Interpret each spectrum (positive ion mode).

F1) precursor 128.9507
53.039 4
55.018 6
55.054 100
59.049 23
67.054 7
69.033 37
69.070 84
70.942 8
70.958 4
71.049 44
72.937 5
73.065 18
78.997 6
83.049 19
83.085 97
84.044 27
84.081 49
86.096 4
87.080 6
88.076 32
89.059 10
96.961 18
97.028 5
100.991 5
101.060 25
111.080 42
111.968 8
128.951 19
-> No confident formula. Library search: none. RT 7.1 min.

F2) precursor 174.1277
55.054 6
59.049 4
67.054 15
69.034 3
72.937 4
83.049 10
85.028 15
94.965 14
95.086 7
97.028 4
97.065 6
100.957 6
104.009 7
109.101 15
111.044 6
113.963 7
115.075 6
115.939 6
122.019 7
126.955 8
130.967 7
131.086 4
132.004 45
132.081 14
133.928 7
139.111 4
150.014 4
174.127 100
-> Ion formula C12H16N+; adduct and structure open. This scan alone may not settle the call. RT 7.1 min.

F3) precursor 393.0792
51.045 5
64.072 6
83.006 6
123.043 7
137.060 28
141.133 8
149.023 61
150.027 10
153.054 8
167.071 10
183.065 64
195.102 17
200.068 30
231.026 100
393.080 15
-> Tentatively fraxin, COc1cc2ccc(=O)oc2c(OC2OC(CO)C(O)C(O)C2O)c1O or a related isomer (C16H18O10, [M+Na]+). Confidence 0.60. RT 7.1 min.
Peak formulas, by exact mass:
- 123.043: C7H7O2+
- 137.060: C8H9O2+
- 149.023: C8H5O3+
- 153.054: C8H9O3+
- 167.071: C9H11O3+
- 183.065: C9H11O4+
- 195.102: C11H15O3+
- 200.068: C9H12O5+•
- 231.026: C10H8NaO5+
- 393.080: precursor
Structure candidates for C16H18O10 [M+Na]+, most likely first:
- fraxin, COc1cc2ccc(=O)oc2c(OC2OC(CO)C(O)C(O)C2O)c1O (15%)
- something else (85%)

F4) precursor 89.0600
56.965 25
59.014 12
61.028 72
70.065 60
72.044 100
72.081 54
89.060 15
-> Precursor loses C2H4 to 61.028. By mass alone: 61.028 C2H5O2+. No confident formula. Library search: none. RT 7.1 min.

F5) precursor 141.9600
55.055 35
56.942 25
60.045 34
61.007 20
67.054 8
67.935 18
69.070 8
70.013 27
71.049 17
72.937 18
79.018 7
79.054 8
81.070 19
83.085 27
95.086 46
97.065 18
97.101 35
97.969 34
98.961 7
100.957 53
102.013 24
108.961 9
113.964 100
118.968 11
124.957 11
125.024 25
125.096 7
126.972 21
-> No confident formula. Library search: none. RT 7.1 min.

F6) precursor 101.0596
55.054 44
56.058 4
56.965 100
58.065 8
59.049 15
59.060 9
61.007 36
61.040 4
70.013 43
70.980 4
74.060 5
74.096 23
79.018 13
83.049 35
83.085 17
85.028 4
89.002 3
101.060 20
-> Ion formula C5H9O2+; adduct and structure open. May be an in-source fragment. Much of the strong signal is not assigned to this ion. RT 7.1 min.

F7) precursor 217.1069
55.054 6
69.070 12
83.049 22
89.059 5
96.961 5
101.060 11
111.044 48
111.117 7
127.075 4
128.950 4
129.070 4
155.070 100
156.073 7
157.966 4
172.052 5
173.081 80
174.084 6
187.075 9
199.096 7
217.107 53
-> [M+H]+ of C10H16O5; best candidate, uncertain: Lactone G (AA-DEG), O=C1CCCCC(=O)OCCOCCO1. Confidence 0.61. RT 7.1 min.
Peak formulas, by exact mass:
- 55.054: C4H7+
- 69.070: C5H9+
- 83.049: C5H7O+
- 89.059: C4H9O2+
- 101.060: C5H9O2+
- 111.044: C6H7O2+
- 111.117: C8H15+
- 155.070: C8H11O3+ loss of C2H6O2
- 173.081: C8H13O4+ loss of C2H4O
- 199.096: C10H15O4+ loss of H2O
- 217.107: precursor
Structure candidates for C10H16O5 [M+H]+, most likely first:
- Lactone G (AA-DEG), O=C1CCCCC(=O)OCCOCCO1 (61%)
- something else (39%)

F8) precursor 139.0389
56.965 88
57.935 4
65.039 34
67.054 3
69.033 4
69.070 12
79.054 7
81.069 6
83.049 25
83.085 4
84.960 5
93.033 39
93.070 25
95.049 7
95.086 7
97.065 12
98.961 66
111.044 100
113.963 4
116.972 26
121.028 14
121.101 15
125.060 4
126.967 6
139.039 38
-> Ion formula C7H7O3+; adduct and structure open. RT 7.1 min.

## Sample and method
The study covers: Bacteria, Fungi
MS platform: Q Exactive Plus
Study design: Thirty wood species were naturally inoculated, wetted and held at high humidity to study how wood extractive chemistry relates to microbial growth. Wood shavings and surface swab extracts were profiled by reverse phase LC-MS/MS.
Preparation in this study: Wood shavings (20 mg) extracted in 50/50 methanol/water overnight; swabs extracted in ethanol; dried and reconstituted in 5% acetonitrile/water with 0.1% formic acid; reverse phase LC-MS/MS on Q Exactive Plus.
Method: reverse phase LC-MS/MS, Q Exactive Plus
Material: wood shavings extract
Extract: 50% methanol soak
Data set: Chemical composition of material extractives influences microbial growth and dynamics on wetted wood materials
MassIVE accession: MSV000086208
